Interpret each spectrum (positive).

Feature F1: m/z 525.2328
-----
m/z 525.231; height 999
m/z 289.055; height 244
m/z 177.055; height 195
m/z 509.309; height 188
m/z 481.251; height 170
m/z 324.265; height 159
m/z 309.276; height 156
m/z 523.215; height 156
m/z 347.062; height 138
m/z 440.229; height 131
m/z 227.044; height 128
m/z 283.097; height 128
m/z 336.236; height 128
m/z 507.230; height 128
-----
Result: Ion formula probably C24H38NaO11+. This scan alone may not settle the call. Retention time: 3.2 min.

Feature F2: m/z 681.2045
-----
m/z 375.110; height 999; id C12H23O13+
m/z 681.201; height 193; id C31H37O17+ (precursor)
m/z 317.069; height 189; id C9H17O12+
m/z 376.117; height 111
m/z 271.060; height 69; id C15H11O5+
m/z 360.088; height 62
m/z 679.328; height 62
m/z 240.152; height 61
m/z 355.128; height 61; id C24H19O3+
m/z 107.083; height 60
m/z 377.109; height 60; id C15H21O11+
m/z 131.042; height 54
m/z 421.174; height 52
m/z 221.078; height 49; id C12H13O4+
-----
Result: Ion formula probably C31H37O17+. (p = 0.59). Retention time: 3.4 min.

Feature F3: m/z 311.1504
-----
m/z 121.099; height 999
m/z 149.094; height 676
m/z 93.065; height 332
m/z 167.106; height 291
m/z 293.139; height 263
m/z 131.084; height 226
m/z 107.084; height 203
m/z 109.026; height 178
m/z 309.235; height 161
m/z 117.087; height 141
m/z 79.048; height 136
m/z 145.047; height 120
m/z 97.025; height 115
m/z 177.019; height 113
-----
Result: Ion formula probably C16H23O6+. This scan alone may not settle the call. Much of the strong signal is not assigned to this ion. Retention time: 3.1 min.

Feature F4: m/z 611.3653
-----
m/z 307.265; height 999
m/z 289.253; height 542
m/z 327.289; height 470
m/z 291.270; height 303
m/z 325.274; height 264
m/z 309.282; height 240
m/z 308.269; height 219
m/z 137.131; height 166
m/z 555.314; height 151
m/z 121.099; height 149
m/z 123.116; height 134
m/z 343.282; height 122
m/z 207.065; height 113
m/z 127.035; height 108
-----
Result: No confident formula. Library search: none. Retention time: 3.4 min.

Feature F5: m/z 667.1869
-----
m/z 361.092; height 999; id C18H17O8+
m/z 362.092; height 282
m/z 300.065; height 87
m/z 149.098; height 82
m/z 251.108; height 82
m/z 272.069; height 82
m/z 665.241; height 76
m/z 664.279; height 73
m/z 474.176; height 71
m/z 359.182; height 66; id C21H27O5+
m/z 361.274; height 63
m/z 504.184; height 63
m/z 664.419; height 63
m/z 122.029; height 60
-----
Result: Ion formula probably C30H35O17+. Class: Flavonoids. (p = 0.86). Retention time: 3.5 min.
Ranked candidates for C30H34O17 [M+H]+: 0.14 Sudachiin C, COc1cc(-c2cc(=O)c3c(O)c(OC)c(OC4OC(COC(=O)CC(C)(O)COC=O)C(O)C(O)C4O)c(OC)c3o2)ccc1O | 0.07 Sudachiin B, COc1cc(-c2cc(=O)c3c(O)c(OC)c(O)c(OC)c3o2)ccc1OC1OC(COC(=O)CC(C)(O)COC=O)C(O)C(O)C1O | 0.07 COc1cc(-c2cc(=O)c3c(O)c(OC)c(OC4OC(COC(=O)CC(C)(O)CC(=O)O)C(O)C(O)C4O)c(OC)c3o2)ccc1O | 0.05 COc1cc(-c2cc(=O)c3c(O)c(OC)c(OC(=O)CC(C)(O)CC(=O)O)c(OC)c3o2)ccc1OC1OC(CO)C(O)C(O)C1O | 0.67 not listed

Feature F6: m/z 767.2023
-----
m/z 317.066; height 999; id C16H13O7+
m/z 145.049; height 189; id C6H9O4+
m/z 127.038; height 179; id C6H7O3+
m/z 103.034; height 122
m/z 109.023; height 109
m/z 271.074; height 101; id C19H11O2+
m/z 318.076; height 94
m/z 274.046; height 89
m/z 302.043; height 80
m/z 233.115; height 76; id C14H17O3+
m/z 109.100; height 72; id C8H13+
m/z 451.145; height 69; id C18H27O13+
m/z 163.045; height 65
m/z 308.103; height 65
-----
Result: Ion formula probably C34H39O20+. (p = 0.61). Retention time: 3.3 min.

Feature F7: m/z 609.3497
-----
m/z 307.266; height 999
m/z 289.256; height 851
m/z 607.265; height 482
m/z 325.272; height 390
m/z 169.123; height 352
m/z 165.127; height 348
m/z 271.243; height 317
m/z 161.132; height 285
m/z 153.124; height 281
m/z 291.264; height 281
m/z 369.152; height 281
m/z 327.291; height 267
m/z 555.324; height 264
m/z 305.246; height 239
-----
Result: Low-mass fragments fit 169.123 C10H17O2+. No confident formula. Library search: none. Retention time: 3.5 min.

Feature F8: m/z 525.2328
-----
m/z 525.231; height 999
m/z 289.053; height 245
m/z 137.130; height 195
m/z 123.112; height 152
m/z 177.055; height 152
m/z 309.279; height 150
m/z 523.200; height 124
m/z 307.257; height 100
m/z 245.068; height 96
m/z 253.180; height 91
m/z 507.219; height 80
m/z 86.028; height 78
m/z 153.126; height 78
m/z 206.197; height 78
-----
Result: Ion formula probably C24H38NaO11+. This scan alone may not settle the call. Retention time: 3.2 min.

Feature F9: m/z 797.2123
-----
m/z 347.078; height 999
m/z 127.037; height 318; id C6H7O3+
m/z 103.034; height 143
m/z 499.053; height 107
m/z 332.054; height 102
m/z 348.075; height 100
m/z 349.086; height 100; id C24H13O3+
m/z 377.164; height 98; id C13H29O12+
m/z 413.177; height 96
m/z 289.092; height 94; id C12H17O8+
m/z 597.416; height 94
m/z 177.055; height 84; id C10H9O3+
m/z 145.046; height 82
m/z 711.408; height 82
-----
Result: Ion formula probably C35H41O21+. (p = 0.75). Retention time: 3.5 min.

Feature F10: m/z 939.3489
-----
m/z 303.089; height 999; id C9H19O11+
m/z 177.055; height 517; id C10H9O3+
m/z 315.090; height 493; id C10H19O11+
m/z 304.087; height 465
m/z 121.098; height 438
m/z 311.150; height 431; id C16H23O6+
m/z 595.219; height 413
m/z 465.138; height 400; id C22H25O11+
m/z 153.017; height 393; id C7H5O4+
m/z 165.015; height 348
m/z 149.094; height 338; id C10H13O+
m/z 577.213; height 282; id C25H37O15+
m/z 327.085; height 262; id C18H15O6+
m/z 150.095; height 245
-----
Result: Ion C44H59O22+, likely [M+H]+ of C44H58O22; structure open. (p = 0.76). Retention time: 3.5 min.

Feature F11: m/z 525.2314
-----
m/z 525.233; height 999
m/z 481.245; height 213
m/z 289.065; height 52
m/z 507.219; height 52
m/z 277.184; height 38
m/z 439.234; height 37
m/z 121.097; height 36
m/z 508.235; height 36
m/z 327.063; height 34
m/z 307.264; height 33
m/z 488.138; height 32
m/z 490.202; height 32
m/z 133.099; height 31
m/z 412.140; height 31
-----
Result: Ion formula probably C24H38NaO11+. This scan alone may not settle the call. Retention time: 3.1 min.

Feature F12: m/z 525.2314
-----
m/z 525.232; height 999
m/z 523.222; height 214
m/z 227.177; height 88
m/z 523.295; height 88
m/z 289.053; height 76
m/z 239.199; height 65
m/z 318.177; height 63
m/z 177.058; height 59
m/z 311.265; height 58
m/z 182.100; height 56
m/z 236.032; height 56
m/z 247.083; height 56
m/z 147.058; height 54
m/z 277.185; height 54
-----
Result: Ion formula probably C24H38NaO11+. This scan alone may not settle the call. Retention time: 3.2 min.

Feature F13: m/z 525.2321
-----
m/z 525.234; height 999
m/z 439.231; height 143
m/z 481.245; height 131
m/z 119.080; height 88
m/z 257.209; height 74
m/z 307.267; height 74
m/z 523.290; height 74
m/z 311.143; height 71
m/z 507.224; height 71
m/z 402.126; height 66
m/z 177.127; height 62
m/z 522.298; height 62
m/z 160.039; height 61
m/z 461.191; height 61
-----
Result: Ion formula probably C24H38NaO11+. This scan alone may not settle the call. Retention time: 3.1 min.

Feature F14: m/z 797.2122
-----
m/z 347.077; height 999; id C17H15O8+
m/z 127.035; height 275
m/z 271.081; height 159; id C12H15O7+
m/z 332.051; height 137
m/z 187.059; height 80; id C8H11O5+
m/z 289.093; height 77; id C12H17O8+
m/z 348.084; height 75
m/z 85.025; height 70
m/z 145.049; height 69; id C6H9O4+
m/z 433.132; height 61; id C18H25O12+
m/z 109.025; height 60
m/z 793.406; height 57
m/z 395.171; height 55; id C20H27O8+
m/z 103.036; height 54
-----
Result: Ion C35H41O21+, likely [M+H]+ of C35H40O21; structure open. (p = 0.86). Retention time: 3.3 min.

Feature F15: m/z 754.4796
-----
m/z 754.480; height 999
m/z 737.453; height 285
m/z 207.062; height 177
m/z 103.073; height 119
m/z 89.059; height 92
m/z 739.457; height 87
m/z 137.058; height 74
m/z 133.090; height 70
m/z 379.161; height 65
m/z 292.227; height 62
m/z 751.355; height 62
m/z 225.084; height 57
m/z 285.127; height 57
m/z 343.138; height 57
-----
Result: Ion formula probably C33H72NO17+. This scan alone may not settle the call. Retention time: 3.2 min.

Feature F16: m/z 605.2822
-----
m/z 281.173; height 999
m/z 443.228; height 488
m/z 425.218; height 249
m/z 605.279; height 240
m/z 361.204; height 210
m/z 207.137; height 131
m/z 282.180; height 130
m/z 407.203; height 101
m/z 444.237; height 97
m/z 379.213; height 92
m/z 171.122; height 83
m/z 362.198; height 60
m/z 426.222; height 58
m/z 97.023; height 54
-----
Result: Precursor loses C6H10O5 to 443.228, C6H12O6 to 425.218, C12H20O10 to 281.173. No confident formula. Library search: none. Retention time: 3.4 min.

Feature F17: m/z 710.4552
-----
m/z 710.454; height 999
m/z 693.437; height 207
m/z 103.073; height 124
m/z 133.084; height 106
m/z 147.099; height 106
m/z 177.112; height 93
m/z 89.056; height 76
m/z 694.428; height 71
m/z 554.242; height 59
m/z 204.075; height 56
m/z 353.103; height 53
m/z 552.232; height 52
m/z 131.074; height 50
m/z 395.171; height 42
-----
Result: Ion formula probably C31H68NO16+. This scan alone may not settle the call. Retention time: 3.1 min.

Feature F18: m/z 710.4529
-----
m/z 710.451; height 999; id C31H68NO16+ (precursor)
m/z 133.084; height 184; id C6H13O3+
m/z 693.432; height 183
m/z 353.106; height 143; id C13H21O11+
m/z 89.056; height 141
m/z 204.064; height 109; id C11H10NO3+
m/z 103.073; height 108; id C5H11O2+
m/z 351.112; height 104
m/z 367.249; height 102
m/z 147.101; height 86; id C7H15O3+
m/z 354.103; height 72; id C12H20NO11+
m/z 554.262; height 70; id C20H44NO16+ (C11H24 lost)
m/z 311.135; height 69; id C12H23O9+
m/z 219.061; height 66
-----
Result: Ion formula probably C31H68NO16+. (p = 0.75). Retention time: 3.1 min.

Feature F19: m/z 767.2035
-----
m/z 317.066; height 999; id C16H13O7+
m/z 127.036; height 293
m/z 145.047; height 230
m/z 318.069; height 145
m/z 289.092; height 97; id C12H17O8+
m/z 271.083; height 95
m/z 433.133; height 80; id C18H25O12+
m/z 451.144; height 74; id C18H27O13+
m/z 187.059; height 69; id C8H11O5+
m/z 85.024; height 67
m/z 163.057; height 67
m/z 349.112; height 53; id C14H21O10+
m/z 767.211; height 52
m/z 302.043; height 50
-----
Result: Ion C34H39O20+, likely [M+H]+ of C34H38O20; structure open. (p = 0.87). Retention time: 3.3 min.
Ranked candidates for C34H38O20 [M+H]+: 0.11 COc1cc(-c2oc3cc(O)cc(O)c3c(=O)c2OC2OC(COC(=O)CC(C)(O)CC(=O)O)C(O)C(O)C2OC2OC(C)C(=O)C(O)C2O)ccc1O (in silico) | 0.89 not listed

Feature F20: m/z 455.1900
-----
m/z 455.191; height 999; id C20H32NaO10+ (precursor)
m/z 369.153; height 548
m/z 370.154; height 61
m/z 209.154; height 47; id C13H21O2+
m/z 351.145; height 32; id C18H23O7+ (C2H9NaO3 lost)
m/z 207.134; height 25; id C11H20NaO2+
m/z 294.173; height 25
m/z 333.103; height 25
m/z 149.137; height 24
m/z 262.093; height 24
m/z 411.122; height 22; id C17H24NaO10+ (C3H8 lost)
m/z 453.313; height 22
m/z 101.051; height 19
m/z 126.089; height 19
-----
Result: Ion C20H32NaO10+, likely [M+Na]+ of C20H32O10; structure open. This scan alone may not settle the call. (p = 0.76). Retention time: 3.1 min.

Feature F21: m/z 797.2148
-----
m/z 347.078; height 999
m/z 127.037; height 313
m/z 348.076; height 211
m/z 145.048; height 209; id C6H9O4+
m/z 271.081; height 160; id C12H15O7+
m/z 187.058; height 97; id C8H11O5+
m/z 307.106; height 92
m/z 349.115; height 92
m/z 332.051; height 91
m/z 85.026; height 86
m/z 415.123; height 71; id C18H23O11+
m/z 103.040; height 63; id C4H7O3+
m/z 433.135; height 63; id C18H25O12+
m/z 289.096; height 62
-----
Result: Ion C35H41O21+, likely [M+H]+ of C35H40O21; structure open. (p = 0.87). Retention time: 3.3 min.

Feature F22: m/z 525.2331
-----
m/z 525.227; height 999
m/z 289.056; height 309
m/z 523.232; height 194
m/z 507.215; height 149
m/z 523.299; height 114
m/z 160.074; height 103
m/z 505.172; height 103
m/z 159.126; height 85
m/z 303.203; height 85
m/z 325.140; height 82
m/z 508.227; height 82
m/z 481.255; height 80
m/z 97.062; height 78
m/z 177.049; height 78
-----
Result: Ion formula probably C24H38NaO11+. This scan alone may not settle the call. Retention time: 3.2 min.

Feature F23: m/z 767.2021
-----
m/z 317.068; height 999; id C9H17O12+
m/z 318.070; height 255
m/z 145.048; height 183; id C6H9O4+
m/z 271.084; height 132
m/z 127.038; height 114; id C6H7O3+
m/z 302.042; height 84
m/z 163.059; height 68; id C6H11O5+
m/z 97.023; height 62
m/z 307.102; height 53; id C12H19O9+
m/z 765.351; height 51
m/z 289.093; height 50; id C12H17O8+
m/z 253.067; height 49
m/z 187.060; height 41; id C8H11O5+
m/z 359.076; height 39
-----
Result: Ion C34H39O20+, likely [M+H]+ of C34H38O20; structure open. (p = 0.84). Retention time: 3.3 min.
Ranked candidates for C34H38O20 [M+H]+: 0.11 COc1cc(-c2oc3cc(O)cc(O)c3c(=O)c2OC2OC(COC(=O)CC(C)(O)CC(=O)O)C(O)C(O)C2OC2OC(C)C(=O)C(O)C2O)ccc1O (in silico) | 0.89 not listed

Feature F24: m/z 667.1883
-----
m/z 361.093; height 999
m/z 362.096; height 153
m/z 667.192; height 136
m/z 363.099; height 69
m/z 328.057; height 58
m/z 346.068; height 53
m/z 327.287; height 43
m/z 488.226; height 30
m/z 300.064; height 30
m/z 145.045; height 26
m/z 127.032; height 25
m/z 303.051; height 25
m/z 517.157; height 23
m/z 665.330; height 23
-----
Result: Tentatively COc1cc(-c2cc(=O)c3c(O)c(OC)c(O)c(OC)c3o2)ccc1OC1OC(COC(=O)CC(C)(O)CC(=O)O)C(O)C(O)C1O or a related isomer (C30H34O17, [M+H]+). Class: Flavonoids. (p = 0.52). Retention time: 3.5 min.
Ranked candidates for C30H34O17 [M+H]+: 0.13 COc1cc(-c2cc(=O)c3c(O)c(OC)c(OC4OC(COC(=O)CC(C)(O)CC(=O)O)C(O)C(O)C4O)c(OC)c3o2)ccc1O | 0.09 COc1cc(-c2cc(=O)c3c(O)c(OC)c(O)c(OC)c3o2)ccc1OC1OC(COC(=O)CC(C)(O)CC(=O)O)C(O)C(O)C1O | 0.07 COc1cc(-c2cc(=O)c3c(O)c(OC)c(OC4OC(COC(=O)CC(C)(O)CC(=O)O)C(O)C(O)C4O)cc3o2)cc(OC)c1O (in silico) | 0.71 not listed

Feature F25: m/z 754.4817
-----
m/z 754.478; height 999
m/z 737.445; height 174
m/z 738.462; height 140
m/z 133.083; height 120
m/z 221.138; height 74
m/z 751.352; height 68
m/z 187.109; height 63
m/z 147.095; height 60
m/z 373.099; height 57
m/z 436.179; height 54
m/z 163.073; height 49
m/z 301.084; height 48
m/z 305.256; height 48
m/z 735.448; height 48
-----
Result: Ion formula probably C33H72NO17+. This scan alone may not settle the call. Retention time: 3.2 min.

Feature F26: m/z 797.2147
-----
m/z 347.079; height 999; id C10H19O13+
m/z 127.035; height 235
m/z 332.051; height 191
m/z 348.081; height 132
m/z 271.083; height 100; id C12H15O7+
m/z 145.048; height 97; id C6H9O4+
m/z 97.024; height 88
m/z 289.094; height 69; id C12H17O8+
m/z 332.082; height 61
m/z 349.085; height 57
m/z 795.364; height 49
m/z 492.154; height 45
m/z 109.027; height 41; id C6H5O2+
m/z 301.133; height 40
-----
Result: Ion C35H41O21+, likely [M+H]+ of C35H40O21; structure open. (p = 0.85). Retention time: 3.5 min.

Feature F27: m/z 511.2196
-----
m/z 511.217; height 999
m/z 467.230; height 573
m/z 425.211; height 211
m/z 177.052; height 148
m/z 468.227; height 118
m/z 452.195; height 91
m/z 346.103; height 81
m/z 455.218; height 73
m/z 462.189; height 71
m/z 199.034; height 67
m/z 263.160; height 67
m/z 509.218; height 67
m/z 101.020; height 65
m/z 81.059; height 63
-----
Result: Ion formula probably C23H36NaO11+. This scan alone may not settle the call. Retention time: 3.4 min.

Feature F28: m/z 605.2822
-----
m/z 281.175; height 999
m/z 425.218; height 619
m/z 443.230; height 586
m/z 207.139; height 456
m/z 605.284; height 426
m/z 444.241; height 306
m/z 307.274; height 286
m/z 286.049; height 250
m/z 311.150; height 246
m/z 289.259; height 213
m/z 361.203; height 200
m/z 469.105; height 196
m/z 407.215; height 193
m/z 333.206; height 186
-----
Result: Precursor loses C6H10O5 to 443.230, C6H12O6 to 425.218, C12H20O10 to 281.175. No confident formula. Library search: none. Retention time: 3.4 min.

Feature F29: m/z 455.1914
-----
m/z 455.189; height 999; id C20H32NaO10+ (precursor)
m/z 369.155; height 557; id C18H25O8+ (C2H7NaO2 lost)
m/z 370.154; height 71
m/z 187.146; height 69
m/z 209.156; height 68
m/z 127.037; height 61
m/z 149.056; height 61; id C7H10NaO2+
m/z 191.152; height 55
m/z 262.083; height 44
m/z 302.093; height 43
m/z 189.124; height 42; id C11H18NaO+
m/z 358.182; height 42
m/z 370.035; height 42
m/z 208.058; height 40
-----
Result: Ion C20H32NaO10+, likely [M+Na]+ of C20H32O10; structure open. This scan alone may not settle the call. (p = 0.73). Retention time: 3.1 min.

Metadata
Organism: Citrus sinensis
Instrument: maXis 4G
Sample: material: leaf; extract: ethanol (100%)
Study: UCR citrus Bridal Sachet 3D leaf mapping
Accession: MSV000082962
